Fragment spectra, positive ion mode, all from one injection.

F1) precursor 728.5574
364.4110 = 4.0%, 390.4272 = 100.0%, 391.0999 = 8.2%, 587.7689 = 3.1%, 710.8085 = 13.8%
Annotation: Best ion formula, uncertain: C41H79NO7P+. Some main peaks are unassigned, so the spectrum may be mixed. RT 3530 s.

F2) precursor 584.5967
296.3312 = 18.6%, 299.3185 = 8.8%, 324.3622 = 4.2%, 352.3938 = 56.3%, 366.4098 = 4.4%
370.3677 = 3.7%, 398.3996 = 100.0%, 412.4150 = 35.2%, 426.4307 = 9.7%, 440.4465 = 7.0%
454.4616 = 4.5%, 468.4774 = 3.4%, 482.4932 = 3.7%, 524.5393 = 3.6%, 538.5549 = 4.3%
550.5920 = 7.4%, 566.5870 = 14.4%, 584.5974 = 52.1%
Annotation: Best ion formula, uncertain: C37H78NO3+. Confidence 0.77. RT 3533 s.
Peak formulas, by exact mass: 296.3312: C20H42N+ | 324.3622: C22H46N+ | 352.3938: C24H50N+ | 366.4098: C25H52N+ | 398.3996: C25H52NO2+ | 412.4150: C26H54NO2+ | 426.4307: C27H56NO2+ | 440.4465: C28H58NO2+ | 454.4616: C29H60NO2+ | 538.5549: C35H72NO2+ | 566.5870: C37H76NO2+ | 584.5974: C37H78NO3+ precursor

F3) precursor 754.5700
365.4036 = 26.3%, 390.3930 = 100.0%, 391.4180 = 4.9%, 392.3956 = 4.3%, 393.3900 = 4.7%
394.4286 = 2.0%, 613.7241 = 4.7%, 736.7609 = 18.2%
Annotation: Composition C43H81NO7P+; not identified further. This scan alone may not settle the call. Some main peaks are unassigned, so the spectrum may be mixed. RT 3545 s.

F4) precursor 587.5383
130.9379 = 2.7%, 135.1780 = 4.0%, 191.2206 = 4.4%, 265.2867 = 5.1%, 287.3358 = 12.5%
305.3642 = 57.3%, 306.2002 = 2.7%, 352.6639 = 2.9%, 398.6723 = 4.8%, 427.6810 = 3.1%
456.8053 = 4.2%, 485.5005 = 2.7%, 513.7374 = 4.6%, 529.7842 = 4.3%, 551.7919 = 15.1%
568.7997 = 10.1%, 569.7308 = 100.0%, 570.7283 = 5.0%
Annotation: Best ion formula, uncertain: C39H71O3+. This scan alone may not settle the call. Some main peaks are unassigned, so the spectrum may be mixed. RT 3548 s.

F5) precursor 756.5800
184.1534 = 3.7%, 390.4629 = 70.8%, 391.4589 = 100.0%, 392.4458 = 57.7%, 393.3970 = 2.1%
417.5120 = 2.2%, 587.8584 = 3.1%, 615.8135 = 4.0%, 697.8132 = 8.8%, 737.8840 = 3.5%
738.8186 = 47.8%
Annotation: Best ion formula, uncertain: C43H81NO7P+. What was isolated is the M+2 isotope of that ion. RT 3554 s.

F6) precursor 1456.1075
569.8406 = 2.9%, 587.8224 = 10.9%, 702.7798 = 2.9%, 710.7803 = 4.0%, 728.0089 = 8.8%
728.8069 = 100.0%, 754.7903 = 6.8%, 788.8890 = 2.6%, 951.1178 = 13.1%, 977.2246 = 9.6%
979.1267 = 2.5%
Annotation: Best ion formula, uncertain: C82H157N2O14P2+. This ion alone may not settle the call. Some main peaks are unassigned, so the spectrum may be mixed. RT 3557 s.

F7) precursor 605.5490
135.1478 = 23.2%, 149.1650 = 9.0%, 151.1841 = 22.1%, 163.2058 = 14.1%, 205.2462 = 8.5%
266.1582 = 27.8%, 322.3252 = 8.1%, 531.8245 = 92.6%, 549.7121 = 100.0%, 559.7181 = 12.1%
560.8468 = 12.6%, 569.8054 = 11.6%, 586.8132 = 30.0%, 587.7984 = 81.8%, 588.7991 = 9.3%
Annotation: Composition C39H73O4+; not identified further. This scan alone may not settle the call. RT 3560 s.

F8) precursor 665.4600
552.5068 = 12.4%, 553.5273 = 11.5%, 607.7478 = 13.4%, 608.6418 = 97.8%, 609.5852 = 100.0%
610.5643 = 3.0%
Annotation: Best ion formula, uncertain: C42H64O4P+. What was isolated is the M+2 isotope of that ion. RT 3561 s.

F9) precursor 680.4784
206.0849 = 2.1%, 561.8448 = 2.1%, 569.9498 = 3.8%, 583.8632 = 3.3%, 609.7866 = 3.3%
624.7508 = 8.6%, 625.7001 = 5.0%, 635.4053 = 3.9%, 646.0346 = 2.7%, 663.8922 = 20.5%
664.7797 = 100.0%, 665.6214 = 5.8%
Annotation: Best ion formula, uncertain: C42H67NO4P+. This ion alone may not settle the call. Some main peaks are unassigned, so the spectrum may be mixed. RT 3562 s.

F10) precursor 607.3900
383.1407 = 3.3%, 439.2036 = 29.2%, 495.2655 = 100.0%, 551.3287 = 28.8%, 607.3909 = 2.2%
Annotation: Ion C38H56O4P+, likely [M+H]+ of C38H55O4P; structure open. Confidence 0.88. RT 3563 s.
Structure candidates for C38H55O4P [M+H]+, most likely first: CC(C)(C)c1ccc(OP(=O)(Oc2ccc(C(C)(C)C)cc2C(C)(C)C)Oc2ccc(C(C)(C)C)cc2C(C)(C)C)cc1 (in silico) (16%) | (2-tert-butylphenyl) bis(2,4-ditert-butylphenyl) phosphate, CC(C)(C)c1ccc(OP(=O)(Oc2ccccc2C(C)(C)C)Oc2ccc(C(C)(C)C)cc2C(C)(C)C)c(C(C)(C)C)c1 (4%) | other (80%)
Peak formulas, by exact mass: 439.2036: C26H32O4P+ | 495.2655: C30H40O4P+ | 551.3287: C34H48O4P+ | 607.3909: C38H56O4P+ precursor

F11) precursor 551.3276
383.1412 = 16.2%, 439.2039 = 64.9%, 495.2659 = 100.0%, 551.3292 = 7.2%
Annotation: Ion C34H48O4P+, likely [M+H]+ of C34H47O4P; structure open. Confidence 0.75. RT 3566 s.
Structure candidates for C34H47O4P [M+H]+, most likely first: bis(2,4-ditert-butylphenyl) phenyl phosphate, CC(C)(C)c1ccc(OP(=O)(Oc2ccccc2)Oc2ccc(C(C)(C)C)cc2C(C)(C)C)c(C(C)(C)C)c1 (28%) | CC(C)(C)c1ccc(OP(=O)(Oc2ccc(C(C)(C)C)cc2)Oc2ccc(C(C)(C)C)cc2C(C)(C)C)cc1 (in silico) (3%) | other (69%)
Peak formulas, by exact mass: 383.1412: C22H24O4P+ | 439.2039: C26H32O4P+ | 495.2659: C30H40O4P+ | 551.3292: C34H48O4P+ precursor

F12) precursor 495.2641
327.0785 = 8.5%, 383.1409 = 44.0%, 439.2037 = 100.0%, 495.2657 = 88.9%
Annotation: Tentatively tris(4-tert-butylphenyl) phosphate, CC(C)(C)c1ccc(OP(=O)(Oc2ccc(C(C)(C)C)cc2)Oc2ccc(C(C)(C)C)cc2)cc1 (C30H39O4P, [M+H]+). Confidence 0.53. RT 3566 s.
Structure candidates for C30H39O4P [M+H]+, most likely first: tris(4-tert-butylphenyl) phosphate, CC(C)(C)c1ccc(OP(=O)(Oc2ccc(C(C)(C)C)cc2)Oc2ccc(C(C)(C)C)cc2)cc1 (53%) | Tris(tert-butylphenyl) phosphate, CC(C)(C)c1ccccc1OP(=O)(Oc1ccccc1C(C)(C)C)Oc1ccccc1C(C)(C)C (9%) | tris[4-(2-methylpropyl)phenyl] phosphate, CC(C)Cc1ccc(OP(=O)(Oc2ccc(CC(C)C)cc2)Oc2ccc(CC(C)C)cc2)cc1 (6%) | other (32%)
Peak formulas, by exact mass: 327.0785: C18H16O4P+ | 383.1409: C22H24O4P+ | 439.2037: C26H32O4P+ | 495.2657: C30H40O4P+ precursor

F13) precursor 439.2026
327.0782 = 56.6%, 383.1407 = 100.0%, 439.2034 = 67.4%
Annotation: Ion C26H32O4P+, likely [M+H]+ of C26H31O4P; structure open. Confidence 0.78. RT 3569 s.
Structure candidates for C26H31O4P [M+H]+, most likely first: bis(4-tert-butylphenyl) phenyl phosphate, CC(C)(C)c1ccc(OP(=O)(Oc2ccccc2)Oc2ccc(C(C)(C)C)cc2)cc1 (30%) | bis(2-tert-butylphenyl) phenyl phosphate, CC(C)(C)c1ccccc1OP(=O)(Oc1ccccc1)Oc1ccccc1C(C)(C)C (12%) | (2,4-ditert-butylphenyl) diphenyl phosphate, CC(C)(C)c1ccc(OP(=O)(Oc2ccccc2)Oc2ccccc2)c(C(C)(C)C)c1 (3%) | other (55%)
Peak formulas, by exact mass: 327.0782: C18H16O4P+ | 383.1407: C22H24O4P+ | 439.2034: C26H32O4P+ precursor

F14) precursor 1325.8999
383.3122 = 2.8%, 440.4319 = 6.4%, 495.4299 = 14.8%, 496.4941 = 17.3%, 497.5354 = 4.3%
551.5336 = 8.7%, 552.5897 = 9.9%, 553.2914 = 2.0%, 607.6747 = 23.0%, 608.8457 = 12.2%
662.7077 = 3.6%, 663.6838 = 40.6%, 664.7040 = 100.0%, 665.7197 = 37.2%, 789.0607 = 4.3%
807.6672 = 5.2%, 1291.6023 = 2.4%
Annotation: Best ion formula, uncertain: C84H127O8P2+. This ion alone may not settle the call. Some main peaks are unassigned, so the spectrum may be mixed. RT 3570 s.

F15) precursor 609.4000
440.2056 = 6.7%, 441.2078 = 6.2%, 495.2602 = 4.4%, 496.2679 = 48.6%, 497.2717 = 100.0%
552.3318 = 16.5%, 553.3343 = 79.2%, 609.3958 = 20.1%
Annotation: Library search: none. Candidate ion formulas, none certain: C34H57O9+, score 0.33. RT 3570 s.

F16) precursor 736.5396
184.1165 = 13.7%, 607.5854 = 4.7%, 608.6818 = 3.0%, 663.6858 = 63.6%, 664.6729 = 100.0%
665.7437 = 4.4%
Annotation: Best ion formula, uncertain: C51H71NNaO+. This scan alone may not settle the call. Some main peaks are unassigned, so the spectrum may be mixed. RT 3580 s.

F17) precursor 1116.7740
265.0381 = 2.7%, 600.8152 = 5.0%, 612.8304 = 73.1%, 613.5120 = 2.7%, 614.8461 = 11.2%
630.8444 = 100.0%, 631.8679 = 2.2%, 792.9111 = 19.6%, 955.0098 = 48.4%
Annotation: Best ion formula, uncertain: C60H110NO17+. This scan alone may not settle the call. Some main peaks are unassigned, so the spectrum may be mixed. RT 3591 s.

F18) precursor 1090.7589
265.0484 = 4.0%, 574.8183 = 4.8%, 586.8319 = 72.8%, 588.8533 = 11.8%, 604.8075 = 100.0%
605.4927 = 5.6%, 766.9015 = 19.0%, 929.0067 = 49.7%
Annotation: Composition C58H108NO17+; not identified further. This scan alone may not settle the call. Some main peaks are unassigned, so the spectrum may be mixed. RT 3593 s.

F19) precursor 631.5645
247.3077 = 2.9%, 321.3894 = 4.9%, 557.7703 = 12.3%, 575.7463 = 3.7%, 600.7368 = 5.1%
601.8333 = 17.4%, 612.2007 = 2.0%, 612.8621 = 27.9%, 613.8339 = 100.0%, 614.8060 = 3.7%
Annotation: Reads as inorganic or metal-containing ion. This scan alone may not settle the call. Confidence 0.78. RT 3594 s.

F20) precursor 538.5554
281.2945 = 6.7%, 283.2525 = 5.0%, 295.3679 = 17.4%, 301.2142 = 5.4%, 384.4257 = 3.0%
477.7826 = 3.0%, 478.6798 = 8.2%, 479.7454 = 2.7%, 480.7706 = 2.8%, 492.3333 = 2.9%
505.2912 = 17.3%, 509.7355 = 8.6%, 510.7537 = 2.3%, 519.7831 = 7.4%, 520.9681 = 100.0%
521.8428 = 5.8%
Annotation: Composition C35H72NO2+; not identified further. This scan alone may not settle the call. RT 3596 s.

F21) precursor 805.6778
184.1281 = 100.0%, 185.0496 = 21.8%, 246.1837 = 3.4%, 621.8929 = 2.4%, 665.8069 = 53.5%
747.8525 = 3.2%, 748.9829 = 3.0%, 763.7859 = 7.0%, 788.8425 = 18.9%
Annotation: Best ion formula, uncertain: C45H94N2O7P+. This scan alone may not settle the call. Some main peaks are unassigned, so the spectrum may be mixed. RT 3600 s.

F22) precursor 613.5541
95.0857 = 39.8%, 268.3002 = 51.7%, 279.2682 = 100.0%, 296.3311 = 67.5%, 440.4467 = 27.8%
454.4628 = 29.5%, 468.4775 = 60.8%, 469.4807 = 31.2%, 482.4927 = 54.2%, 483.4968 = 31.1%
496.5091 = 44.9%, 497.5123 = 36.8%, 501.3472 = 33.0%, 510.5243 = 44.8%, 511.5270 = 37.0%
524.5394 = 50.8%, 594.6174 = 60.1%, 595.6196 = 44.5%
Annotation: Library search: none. Formula: undetermined. Low-mass fragments fit 95.0857 C7H11+. RT 3609 s.

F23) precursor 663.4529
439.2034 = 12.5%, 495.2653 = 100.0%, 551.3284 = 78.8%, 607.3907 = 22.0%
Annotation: [M+H]+ of C42H63O4P, probably Tris(2,4-di-tert-butylphenyl)phosphate, CC(C)(C)c1ccc(OP(=O)(Oc2ccc(C(C)(C)C)cc2C(C)(C)C)Oc2ccc(C(C)(C)C)cc2C(C)(C)C)c(C(C)(C)C)c1. Confidence 0.80. RT 3616 s.
Structure candidates for C42H63O4P [M+H]+, most likely first: Tris(2,4-di-tert-butylphenyl)phosphate, CC(C)(C)c1ccc(OP(=O)(Oc2ccc(C(C)(C)C)cc2C(C)(C)C)Oc2ccc(C(C)(C)C)cc2C(C)(C)C)c(C(C)(C)C)c1 (80%) | tris(3,5-ditert-butylphenyl) phosphate, CC(C)(C)c1cc(OP(=O)(Oc2cc(C(C)(C)C)cc(C(C)(C)C)c2)Oc2cc(C(C)(C)C)cc(C(C)(C)C)c2)cc(C(C)(C)C)c1 (4%) | other (16%)
Peak formulas, by exact mass: 439.2034: C26H32O4P+ | 495.2653: C30H40O4P+ | 551.3284: C34H48O4P+ | 607.3907: C38H56O4P+

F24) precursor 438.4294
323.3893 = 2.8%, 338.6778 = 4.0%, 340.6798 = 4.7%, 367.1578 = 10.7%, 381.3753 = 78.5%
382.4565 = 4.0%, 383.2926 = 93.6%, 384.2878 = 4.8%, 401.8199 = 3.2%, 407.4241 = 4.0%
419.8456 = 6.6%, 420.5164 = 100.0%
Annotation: Best ion formula, uncertain: C28H56NO2+. This scan alone may not settle the call. Some main peaks are unassigned, so the spectrum may be mixed. RT 3616 s.

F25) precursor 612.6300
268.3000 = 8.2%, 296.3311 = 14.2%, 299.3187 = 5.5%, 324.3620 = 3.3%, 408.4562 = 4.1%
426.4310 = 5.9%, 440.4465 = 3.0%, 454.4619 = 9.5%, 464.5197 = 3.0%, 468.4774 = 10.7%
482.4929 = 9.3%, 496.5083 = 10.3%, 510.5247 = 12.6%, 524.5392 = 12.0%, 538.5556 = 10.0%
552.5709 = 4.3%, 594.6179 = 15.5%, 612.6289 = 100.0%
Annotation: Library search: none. Candidate ion formulas, none certain: C39H82NO3+, score 0.88. If right, neutral C39H81NO3, [M+H]+. Under C39H82NO3+: fragment formulas: 594.6179 C39H80NO2+, 552.5709 C36H74NO2+, 538.5556 C35H72NO2+, 524.5392 C34H70NO2+, 510.5247 C33H68NO2+, 496.5083 C32H66NO2+, 482.4929 C31H64NO2+, 468.4774 C30H62NO2+, 464.5197 C32H66N+, 454.4619 C29H60NO2+, 440.4465 C28H58NO2+, 426.4310 C27H56NO2+, 408.4562 C28H58N+, 324.3620 C22H46N+, 296.3311 C20H42N+, 268.3000 C18H38N+. Mass differences fit H2O to 594.6179. RT 3617 s.

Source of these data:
Organism: Homo sapiens
Instrument: LTQ Orbitrap Velos
Method: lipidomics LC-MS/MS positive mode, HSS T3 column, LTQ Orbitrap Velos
Time: 24 h
Material: primary human airway epithelial cells
Treatment: mock infection
Title: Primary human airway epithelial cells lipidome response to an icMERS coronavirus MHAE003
